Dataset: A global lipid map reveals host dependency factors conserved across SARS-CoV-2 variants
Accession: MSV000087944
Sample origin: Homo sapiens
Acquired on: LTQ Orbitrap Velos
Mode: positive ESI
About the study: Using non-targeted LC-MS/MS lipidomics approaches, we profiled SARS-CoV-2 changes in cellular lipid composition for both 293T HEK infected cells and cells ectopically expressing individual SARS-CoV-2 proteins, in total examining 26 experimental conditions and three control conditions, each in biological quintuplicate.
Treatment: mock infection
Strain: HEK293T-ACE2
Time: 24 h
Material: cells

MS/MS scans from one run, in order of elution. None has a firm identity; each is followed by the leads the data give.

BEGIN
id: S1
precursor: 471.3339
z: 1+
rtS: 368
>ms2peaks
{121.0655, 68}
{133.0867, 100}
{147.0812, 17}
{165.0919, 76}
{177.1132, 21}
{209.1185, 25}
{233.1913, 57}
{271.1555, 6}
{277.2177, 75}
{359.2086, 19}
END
Tentatively CC(C)(C)CC(C)(C)c1ccc(OCCOCCOCCOCCOCCOCCO)cc1 (C26H46O7, [M+H]+). Likely class: Benzene and substituted derivatives.
Assigned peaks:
  359.2086: C18H31O7+ loss of C8H16
  277.2177: C18H29O2+ loss of C8H18O5
  271.1555: C14H23O5+
  233.1913: C16H25O+
  209.1185: C12H17O3+
  165.0919: C10H13O2+
  147.0812: C10H11O+
  121.0655: C8H9O+
Structure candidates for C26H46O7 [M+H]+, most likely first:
  CC(C)(C)CC(C)(C)c1ccc(OCCOCCOCCOCCOCCOCCO)cc1, p=67%
  something else, p=33%

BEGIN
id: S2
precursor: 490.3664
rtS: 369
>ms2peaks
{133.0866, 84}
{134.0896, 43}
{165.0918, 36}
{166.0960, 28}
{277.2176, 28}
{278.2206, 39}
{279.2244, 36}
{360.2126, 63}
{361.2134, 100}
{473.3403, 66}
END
Tentative composition C26H50NO7+. The selected precursor is its M+2 isotope peak.

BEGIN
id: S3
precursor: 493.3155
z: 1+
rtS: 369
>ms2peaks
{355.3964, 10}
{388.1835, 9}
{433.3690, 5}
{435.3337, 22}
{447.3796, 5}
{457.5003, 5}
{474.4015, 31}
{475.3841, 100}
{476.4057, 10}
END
Composition C26H46NaO7+; not identified further. Another ion of the same compound would help confirm this.

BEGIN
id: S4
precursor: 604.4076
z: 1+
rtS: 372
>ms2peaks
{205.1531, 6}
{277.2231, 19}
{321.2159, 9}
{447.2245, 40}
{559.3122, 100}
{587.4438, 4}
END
Tentative composition C31H58NO10+. This scan alone may not settle the call. Much of the strong signal is not assigned to this ion.

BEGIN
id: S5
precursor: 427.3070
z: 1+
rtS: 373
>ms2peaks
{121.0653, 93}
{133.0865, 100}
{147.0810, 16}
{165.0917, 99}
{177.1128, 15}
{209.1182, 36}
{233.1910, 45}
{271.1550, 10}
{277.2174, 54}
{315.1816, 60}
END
Tentatively CC(C)(C)CC(C)(C)c1ccc(OCCOCCOCCOCCOCCO)cc1 (C24H42O6, [M+H]+).
Assigned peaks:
  315.1816: C16H27O6+ loss of C8H16
  277.2174: C18H29O2+ loss of C6H14O4
  271.1550: C14H23O5+ loss of C10H20O
  233.1910: C16H25O+ loss of C8H18O5
  209.1182: C12H17O3+
  165.0917: C10H13O2+
  147.0810: C10H11O+
  121.0653: C8H9O+
Structure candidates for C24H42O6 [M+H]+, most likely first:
  CC(C)(C)CC(C)(C)c1ccc(OCCOCCOCCOCCOCCO)cc1, p=69%
  CCCCCC(C)(C)c1ccc(OCCOCCOCCOCCOCCO)cc1, p=4%
  something else, p=27%

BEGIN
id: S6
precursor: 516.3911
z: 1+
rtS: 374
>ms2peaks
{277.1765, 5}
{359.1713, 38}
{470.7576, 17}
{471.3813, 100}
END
Composition C28H54NO7+; not identified further. This scan alone may not settle the call. Much of the strong signal is not assigned to this ion.

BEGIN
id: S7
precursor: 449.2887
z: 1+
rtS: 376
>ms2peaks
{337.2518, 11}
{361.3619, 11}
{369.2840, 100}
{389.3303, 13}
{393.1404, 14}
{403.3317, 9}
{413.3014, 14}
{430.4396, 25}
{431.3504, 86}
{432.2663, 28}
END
Tentative composition C24H42NaO6+. Another ion of the same compound would help confirm this.

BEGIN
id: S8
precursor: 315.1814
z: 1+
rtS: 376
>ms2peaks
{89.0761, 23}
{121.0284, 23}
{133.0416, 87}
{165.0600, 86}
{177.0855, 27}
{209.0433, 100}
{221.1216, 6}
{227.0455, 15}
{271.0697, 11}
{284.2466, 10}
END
Composition C16H27O6+; not identified further. This scan alone may not settle the call. Much of the strong signal is not assigned to this ion.
